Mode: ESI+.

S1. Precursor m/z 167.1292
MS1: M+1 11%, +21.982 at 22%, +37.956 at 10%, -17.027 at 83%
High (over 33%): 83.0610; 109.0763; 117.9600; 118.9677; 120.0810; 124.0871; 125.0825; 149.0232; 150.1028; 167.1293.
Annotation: Tentative composition C8H15N4+. Eluted at 16.4 min. Energy setting: 55.
Peaks:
83.0610: C4H7N2+
109.0763: C6H9N2+
124.0871: C6H10N3+
125.0825: C5H9N4+
150.1028: C8H12N3+
167.1293: C8H15N4+ precursor

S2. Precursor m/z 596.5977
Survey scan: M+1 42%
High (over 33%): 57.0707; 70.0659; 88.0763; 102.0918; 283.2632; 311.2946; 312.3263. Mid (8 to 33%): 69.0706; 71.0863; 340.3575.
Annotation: Composition C38H78NO3+; not identified further. Eluted at 16.4 min. Energy setting: 55.
Peaks:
57.0707: C4H9+
69.0706: C5H9+
71.0863: C5H11+

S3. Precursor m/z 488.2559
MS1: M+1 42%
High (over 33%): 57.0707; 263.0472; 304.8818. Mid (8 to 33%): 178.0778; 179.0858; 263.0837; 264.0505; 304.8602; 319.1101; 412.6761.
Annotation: Tentative composition C29H39KNO3+. Another ion of the same compound would help confirm this. Eluted at 16.4 min. Energy setting: 55.
Peaks:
57.0707: C4H9+
178.0778: C14H10+•
179.0858: C14H11+
263.0472: C15H12KO2+
263.0837: C16H16KO+
319.1101: C19H20KO2+

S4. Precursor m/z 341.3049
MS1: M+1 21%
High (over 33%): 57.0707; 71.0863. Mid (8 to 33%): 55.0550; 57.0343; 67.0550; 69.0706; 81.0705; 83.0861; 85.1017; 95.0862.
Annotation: Probably MG 18:0, C21H42O4, as [M+H-H2O]+. Eluted at 16.4 min. Energy setting: 55.
Peaks:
55.0550: C4H7+
57.0343: C3H5O+
57.0707: C4H9+
67.0550: C5H7+
69.0706: C5H9+
71.0863: C5H11+
81.0705: C6H9+
83.0861: C6H11+
85.1017: C6H13+
95.0862: C7H11+

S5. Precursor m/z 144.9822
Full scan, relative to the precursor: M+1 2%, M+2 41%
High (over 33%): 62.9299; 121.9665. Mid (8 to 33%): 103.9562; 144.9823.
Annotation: Reads as inorganic or metal-containing ion. Eluted at 16.5 min. Energy setting: 55.

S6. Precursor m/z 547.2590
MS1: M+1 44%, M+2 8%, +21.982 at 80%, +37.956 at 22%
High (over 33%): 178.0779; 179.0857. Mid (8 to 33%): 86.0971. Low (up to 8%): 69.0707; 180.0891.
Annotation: Tentative composition C35H35N2O4+. Eluted at 16.4 min. Energy setting: 55.
Peaks:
69.0707: C5H9+
86.0971: C5H12N+
178.0779: C14H10+•
179.0857: C14H11+

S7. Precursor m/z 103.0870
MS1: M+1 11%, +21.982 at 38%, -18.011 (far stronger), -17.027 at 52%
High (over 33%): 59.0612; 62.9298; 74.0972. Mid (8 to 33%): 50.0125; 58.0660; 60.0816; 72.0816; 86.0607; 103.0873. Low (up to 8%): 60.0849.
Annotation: Tentative composition C4H11N2O+. Eluted at 16.4 min. Energy setting: 55.

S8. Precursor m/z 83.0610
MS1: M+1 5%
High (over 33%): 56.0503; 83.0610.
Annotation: C4H7N2+; most likely C4H6N2 as [M+H]+. No structure assigned. Eluted at 16.4 min. Energy setting: 55.
Peaks:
56.0503: C3H6N+
83.0610: C4H7N2+ precursor
Candidates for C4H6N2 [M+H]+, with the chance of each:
Fomepizole, Cc1cn[nH]c1, p=29%
4-methylimidazole, Cc1cnc[nH]1, p=8%
1-Methylimidazole, Cn1ccnc1, p=8%
2-Methylimidazole, Cc1ncc[nH]1, p=4%
something else, p=51%

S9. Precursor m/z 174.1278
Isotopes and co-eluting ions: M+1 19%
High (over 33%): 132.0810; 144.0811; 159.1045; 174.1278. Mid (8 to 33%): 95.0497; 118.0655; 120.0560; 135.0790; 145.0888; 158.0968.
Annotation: [M+H]+ of C12H15N; a weak lead is 2,2,4-Trimethyl-1,2-dihydroquinoline, CC1=CC(C)(C)Nc2ccccc21 or something close to it. Class: Quinolines and derivatives. Eluted at 16.4 min. Energy setting: 55.
Peaks:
118.0655: C8H8N+
132.0810: C9H10N+
144.0811: C10H10N+
145.0888: C10H11N+•
158.0968: C11H12N+
159.1045: C11H13N+•
174.1278: C12H16N+ precursor
Candidates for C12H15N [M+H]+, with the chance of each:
2,2,4-Trimethyl-1,2-dihydroquinoline, CC1=CC(C)(C)Nc2ccccc21, p=41%
something else, p=59%

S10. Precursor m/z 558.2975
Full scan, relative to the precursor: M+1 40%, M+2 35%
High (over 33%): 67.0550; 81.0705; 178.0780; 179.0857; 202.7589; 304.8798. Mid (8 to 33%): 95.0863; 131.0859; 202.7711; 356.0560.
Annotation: Fragments with one fitting formula: 131.0859 C10H11+, 95.0863 C7H11+, 81.0705 C6H9+. Eluted at 16.4 min. Energy setting: 55.

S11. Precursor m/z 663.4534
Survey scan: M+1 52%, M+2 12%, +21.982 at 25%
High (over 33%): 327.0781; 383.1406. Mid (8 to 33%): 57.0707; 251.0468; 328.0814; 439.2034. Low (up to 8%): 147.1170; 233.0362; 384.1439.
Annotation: C42H64O4P+; most likely C42H63O4P as [M+H]+. No structure assigned. Eluted at 16.4 min. Energy setting: 55.

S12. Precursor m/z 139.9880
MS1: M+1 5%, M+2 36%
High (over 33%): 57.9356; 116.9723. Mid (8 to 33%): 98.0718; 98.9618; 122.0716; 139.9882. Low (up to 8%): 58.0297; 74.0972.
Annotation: Reads as nickel adduct ion (NiC4H6N2+). Eluted at 16.4 min. Energy setting: 55.

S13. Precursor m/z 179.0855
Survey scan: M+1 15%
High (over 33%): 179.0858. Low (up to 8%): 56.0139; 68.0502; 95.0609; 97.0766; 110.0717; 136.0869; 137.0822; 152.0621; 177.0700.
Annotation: Composition C14H11+; not identified further. A better scan would help confirm this. Eluted at 16.5 min. Energy setting: 55.

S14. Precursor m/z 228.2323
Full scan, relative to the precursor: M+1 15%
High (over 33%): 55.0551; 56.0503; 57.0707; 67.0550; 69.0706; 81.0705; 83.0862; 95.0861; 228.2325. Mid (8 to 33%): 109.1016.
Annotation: C14H30NO+; most likely C14H29NO as [M+H]+. No structure assigned. Eluted at 16.4 min. Energy setting: 55.
Peaks:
55.0551: C4H7+
56.0503: C3H6N+
57.0707: C4H9+
67.0550: C5H7+
69.0706: C5H9+
81.0705: C6H9+
83.0862: C6H11+
95.0861: C7H11+
109.1016: C8H13+
228.2325: C14H30NO+ precursor

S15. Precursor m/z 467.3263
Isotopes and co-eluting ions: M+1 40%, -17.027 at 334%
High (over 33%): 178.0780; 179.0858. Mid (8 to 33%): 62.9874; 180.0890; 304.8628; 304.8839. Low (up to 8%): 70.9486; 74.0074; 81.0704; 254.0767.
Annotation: Fragments with one fitting formula: 81.0704 C6H9+. Eluted at 16.4 min. Energy setting: 55.

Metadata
Organism or sample type: Bacteroides fragilis
Mass spectrometer: Thermo Q-Exactive HF
Material: microbial cells
Time: 24 h
Treatment: 13C-labelled inulin tracer
Strain: ATCC 25285
Method: Fmoc-derivatization-LC-HRMS
Sample: sample source: Bacteroides fragilis cells
Dataset: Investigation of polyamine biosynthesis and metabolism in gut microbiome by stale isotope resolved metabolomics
